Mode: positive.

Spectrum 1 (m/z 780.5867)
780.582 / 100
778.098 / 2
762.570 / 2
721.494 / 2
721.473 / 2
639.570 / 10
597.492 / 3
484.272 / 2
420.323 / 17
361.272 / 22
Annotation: Mass differences fit C2H8NO4P to 639.570. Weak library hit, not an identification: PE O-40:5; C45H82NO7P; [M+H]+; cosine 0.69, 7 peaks. Elutes at 7.9 min.

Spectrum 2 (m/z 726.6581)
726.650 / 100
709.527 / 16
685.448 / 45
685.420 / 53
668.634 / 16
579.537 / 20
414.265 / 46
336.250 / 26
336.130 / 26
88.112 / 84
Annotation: Ion formula probably C44H88NO6+. Elutes at 8.8 min.

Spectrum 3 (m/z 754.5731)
754.570 / 100 C43H81NO7P+ (precursor)
736.567 / 2 C43H79NO6P+ (loss of H2O)
667.250 / 2
613.549 / 23
486.291 / 3
466.328 / 2 C23H49NO6P+
418.292 / 3
392.291 / 22 C20H43NO4P+
363.289 / 36 C23H39O3+
337.273 / 3 C21H37O3+
Annotation: Tentatively the lipid PE O-38:4 (C43H80NO7P, [M+H]+). (p = 0.60). Elutes at 7.5 min.

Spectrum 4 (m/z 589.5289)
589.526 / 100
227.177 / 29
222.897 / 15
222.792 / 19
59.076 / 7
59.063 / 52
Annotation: Composition C37H69N2O3+; not identified further. This ion alone may not settle the call. Elutes at 8.3 min.

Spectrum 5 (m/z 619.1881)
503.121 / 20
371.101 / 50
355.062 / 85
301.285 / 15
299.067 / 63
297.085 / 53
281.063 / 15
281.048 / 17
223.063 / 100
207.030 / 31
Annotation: Likely siloxane background ion. This scan alone may not settle the call. (p = 0.93). Elutes at 8.4 min.

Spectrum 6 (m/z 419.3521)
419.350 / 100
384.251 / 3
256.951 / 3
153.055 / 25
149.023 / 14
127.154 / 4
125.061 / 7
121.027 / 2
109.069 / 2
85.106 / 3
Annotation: Ion formula probably C27H47O3+. Elutes at 5.8 min.

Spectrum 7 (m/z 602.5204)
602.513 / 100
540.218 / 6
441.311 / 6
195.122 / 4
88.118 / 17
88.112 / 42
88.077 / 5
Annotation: Low-mass fragments fit 88.112 C5H14N+, 88.077 C4H10NO+. Elutes at 8.8 min.

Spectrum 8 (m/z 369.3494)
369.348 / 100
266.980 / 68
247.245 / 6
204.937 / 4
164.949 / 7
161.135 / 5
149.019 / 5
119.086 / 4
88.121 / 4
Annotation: Composition C27H45+; not identified further. This scan alone may not settle the call. Elutes at 9.3 min.

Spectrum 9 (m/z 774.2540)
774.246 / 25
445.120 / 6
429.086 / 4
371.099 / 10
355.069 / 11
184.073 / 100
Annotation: Likely siloxane background ion. This scan alone may not settle the call. (p = 0.93). Elutes at 7.5 min.

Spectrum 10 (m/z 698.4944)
698.500 / 37 C42H68NO7+ (precursor)
681.470 / 100 C42H65O7+ (loss of NH3)
547.400 / 5 C33H55O6+
505.102 / 15
281.056 / 4
119.087 / 25
Annotation: Ion formula probably C42H68NO7+. (p = 0.58). Elutes at 6.2 min.
Candidates for C42H64O7 [M+NH4]+, with the chance of each: CCCCCCCCCCCCCCCCCC(=O)OCC(O)C1OC(c2ccc(C)c(C)c2)OC2COC(c3ccc(C)c(C)c3)OC21 14%; other 86%

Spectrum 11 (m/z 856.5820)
856.577 / 100 C48H84NNaO8P+ (precursor)
798.613 / 2
797.505 / 24 C45H75NaO8P+ (loss of C3H9N)
673.512 / 22
651.535 / 4
184.074 / 2
Annotation: Likely formula C48H84NO8P ([M+Na]+, ion C48H84NNaO8P+). Class: Glycerophospholipids. (p = 0.88). Elutes at 6.8 min.

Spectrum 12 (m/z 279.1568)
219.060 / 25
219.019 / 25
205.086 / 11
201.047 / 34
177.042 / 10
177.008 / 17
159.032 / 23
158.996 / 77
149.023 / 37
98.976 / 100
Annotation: Reads as calcium adduct ion (CaC10H27N2O4+). (p = 0.73). Elutes at 7.2 min.

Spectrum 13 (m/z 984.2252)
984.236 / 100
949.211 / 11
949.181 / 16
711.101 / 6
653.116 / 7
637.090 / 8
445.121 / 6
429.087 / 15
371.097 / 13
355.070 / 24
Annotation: Likely siloxane background ion. (p = 0.95). Elutes at 6.7 min.

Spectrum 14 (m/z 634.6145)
634.615 / 6 C41H80NO3+ (precursor)
617.416 / 15
616.601 / 100 C41H78NO2+ (loss of H2O)
369.362 / 9
291.230 / 6 C19H31O2+
262.251 / 24 C18H32N+
250.246 / 5
104.068 / 6
Annotation: Likely formula C41H79NO3 ([M+H]+, ion C41H80NO3+). This scan alone may not settle the call. (p = 0.89). Elutes at 8.5 min.

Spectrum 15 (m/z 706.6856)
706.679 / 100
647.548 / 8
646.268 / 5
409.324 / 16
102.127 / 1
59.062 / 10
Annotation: Ion formula probably C49H88NO+. This ion alone may not settle the call. Elutes at 8.6 min.

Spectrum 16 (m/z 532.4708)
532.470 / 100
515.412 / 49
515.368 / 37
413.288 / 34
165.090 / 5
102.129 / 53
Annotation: Ion formula probably C34H62NO3+. This scan alone may not settle the call. Elutes at 5.5 min.

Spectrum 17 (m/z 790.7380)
732.552 / 100
404.389 / 28 C27H50NO+
369.352 / 85 C27H45+
184.075 / 24 C12H10NO+
Annotation: Ion formula probably C54H96NO2+. (p = 0.58). Elutes at 6.1 min.

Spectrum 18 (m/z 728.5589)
728.557 / 100 C41H79NO7P+ (precursor)
710.545 / 5 C41H77NO6P+ (loss of H2O)
621.203 / 3
587.534 / 13
466.331 / 3 C23H49NO6P+
460.278 / 4
392.291 / 20 C20H43NO4P+
339.287 / 11 C21H39O3+
337.273 / 51 C21H37O3+
307.302 / 3 C21H39O+
Annotation: Tentatively the lipid PE O-36:3 (C41H78NO7P, [M+H]+). (p = 0.51). Elutes at 7.3 min.

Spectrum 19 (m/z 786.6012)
786.600 / 100 C44H85NO8P+ (precursor)
207.998 / 3
184.072 / 19 C5H15NO4P+
Annotation: Ion formula probably C44H85NO8P+. (p = 0.82). Elutes at 8.6 min.

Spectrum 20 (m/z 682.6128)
682.604 / 9
665.457 / 53
647.573 / 13 C45H75O2+ (loss of H2O + NH3)
629.277 / 4
609.401 / 15
496.277 / 9
369.352 / 100 C27H45+
367.336 / 30 C27H43+
Annotation: Ion formula probably C45H80NO3+. This ion alone may not settle the call. (p = 0.59). Elutes at 9.4 min.

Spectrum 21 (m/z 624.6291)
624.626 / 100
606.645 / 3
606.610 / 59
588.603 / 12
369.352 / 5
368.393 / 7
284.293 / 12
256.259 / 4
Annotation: Composition C40H82NO3+; not identified further. This scan alone may not settle the call. Elutes at 8.7 min.

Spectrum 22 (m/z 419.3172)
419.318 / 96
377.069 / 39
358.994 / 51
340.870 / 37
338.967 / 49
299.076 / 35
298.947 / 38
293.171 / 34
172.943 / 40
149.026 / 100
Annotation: Composition C26H43O4+; not identified further. This scan alone may not settle the call. Some main peaks are unassigned, so the spectrum may be mixed. Elutes at 8.6 min.

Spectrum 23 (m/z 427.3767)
410.418 / 51
185.118 / 100 C10H17O3+
139.109 / 7
Annotation: Ion formula probably C26H51O4+. (p = 0.55). Elutes at 5.8 min.
Candidates for C26H50O4 [M+H]+, with the chance of each: Dioctyl sebacate, CCCCCCCCOC(=O)CCCCCCCCC(=O)OCCCCCCCC 35%; 10-hexadecan-8-yloxy-10-oxodecanoic acid, CCCCCCCCC(CCCCCCC)OC(=O)CCCCCCCCC(=O)O 4%; bis (2ethylhexyl) sebacate, CCCCC(CC)COC(=O)CCCCCCCCC(=O)OCC(CC)CCCC 4%; other 57%

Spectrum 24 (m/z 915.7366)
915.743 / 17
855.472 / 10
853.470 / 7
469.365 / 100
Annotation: Ion formula probably C58H100NaO6+. (p = 0.72). Elutes at 5.6 min.

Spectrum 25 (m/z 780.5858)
761.595 / 18
760.608 / 18
721.522 / 23 C42H74O7P+ (loss of C3H9N)
651.920 / 20
505.351 / 24
504.338 / 68
447.118 / 22
373.099 / 23
355.071 / 17
184.073 / 100 C5H15NO4P+
Annotation: Ion formula probably C45H83NO7P+. Elutes at 6.7 min.

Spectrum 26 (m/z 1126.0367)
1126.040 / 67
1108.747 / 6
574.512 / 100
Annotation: Ion formula probably C70H138N2NaO6+. This ion alone may not settle the call. Some main peaks are unassigned, so the spectrum may be mixed. Elutes at 7.2 min.

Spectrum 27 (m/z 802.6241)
784.678 / 6
767.482 / 13
759.521 / 13
749.462 / 12
742.489 / 16
640.623 / 5 C40H82NO4+
186.083 / 7
185.076 / 14
184.074 / 100 C5H15NO4P+
Annotation: Likely formula C45H88NO8P ([M+H]+, ion C45H89NO8P+). This scan alone may not settle the call. (p = 0.71). Elutes at 7.6 min.

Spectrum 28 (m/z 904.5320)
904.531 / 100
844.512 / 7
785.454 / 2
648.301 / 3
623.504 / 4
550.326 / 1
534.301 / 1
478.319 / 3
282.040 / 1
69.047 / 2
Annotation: Mass differences fit C2H4O2 to 844.512. Elutes at 6.2 min.

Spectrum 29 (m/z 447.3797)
447.379 / 13 C29H51O3+ (precursor)
429.375 / 100 C29H49O2+ (loss of H2O)
343.020 / 12
289.184 / 7
167.034 / 8
165.092 / 18 C10H13O2+
163.109 / 8
149.023 / 44
85.103 / 5
Annotation: Tentatively Tocopherylquinone, CC1=C(C)C(=O)C(CCC(C)(O)CCCC(C)CCCC(C)CCCC(C)C)=C(C)C1=O or a related isomer (C29H50O3, [M+H]+). (p = 0.56). Elutes at 5.5 min.
Candidates for C29H50O3 [M+H]+, with the chance of each: Tocopherylquinone, CC1=C(C)C(=O)C(CCC(C)(O)CCCC(C)CCCC(C)CCCC(C)C)=C(C)C1=O 56%; Cc1c(O)c(C)c2c(c1CO)OC(C)(CCCC(C)CCCC(C)CCCC(C)C)CC2 8%; Cc1c(C)c2c(c(C)c1O)CCC(C)(CCCC(C)CCCC(C)CCCC(C)(C)O)O2 7%; 13-hydroxy-alpha-tocopherol, Cc1c(C)c2c(c(C)c1O)CCC(C)(CCCC(C)CCCC(C)CCCC(C)CO)O2 3%; other 26%

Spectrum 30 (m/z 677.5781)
677.575 / 88 C39H78N2NaO5+ (precursor)
579.541 / 100
286.235 / 15 C16H32NO3+
59.075 / 19
59.063 / 33
Annotation: Ion formula probably C39H78N2NaO5+. (p = 0.61). Elutes at 7.8 min.

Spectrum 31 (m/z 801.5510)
801.549 / 81 C48H73N4O6+ (precursor)
784.523 / 19 C48H70N3O6+ (loss of NH3)
219.174 / 100 C15H23O+
Annotation: [M+NH4]+ of C48H69N3O6; best candidate, uncertain: Irganox 3114, CC(C)(C)c1cc(Cn2c(=O)n(Cc3cc(C(C)(C)C)c(O)c(C(C)(C)C)c3)c(=O)n(Cc3cc(C(C)(C)C)c(O)c(C(C)(C)C)c3)c2=O)cc(C(C)(C)C)c1O. (p = 0.65). Elutes at 5.7 min.
Candidates for C48H69N3O6 [M+NH4]+, with the chance of each: Irganox 3114, CC(C)(C)c1cc(Cn2c(=O)n(Cc3cc(C(C)(C)C)c(O)c(C(C)(C)C)c3)c(=O)n(Cc3cc(C(C)(C)C)c(O)c(C(C)(C)C)c3)c2=O)cc(C(C)(C)C)c1O 65%; other 35%

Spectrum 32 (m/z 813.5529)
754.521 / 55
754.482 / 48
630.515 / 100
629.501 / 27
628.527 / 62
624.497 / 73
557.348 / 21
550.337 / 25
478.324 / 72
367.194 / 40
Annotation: Mass differences fit C3H9N to 754.482. Elutes at 6.2 min.

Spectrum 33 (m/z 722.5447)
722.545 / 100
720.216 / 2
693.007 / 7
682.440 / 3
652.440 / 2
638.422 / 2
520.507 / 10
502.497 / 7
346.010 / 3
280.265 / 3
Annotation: Ion formula probably C40H78NNaO6P+. This ion alone may not settle the call. Elutes at 5.9 min.

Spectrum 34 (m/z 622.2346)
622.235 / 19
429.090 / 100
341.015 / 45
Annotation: Likely siloxane background ion. (p = 0.95). Elutes at 5.5 min.

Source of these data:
Run type: pooled QC
Project: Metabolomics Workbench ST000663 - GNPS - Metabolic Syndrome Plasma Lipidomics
Keywords: Metabolomics Workbench, ST000663, MS analysis
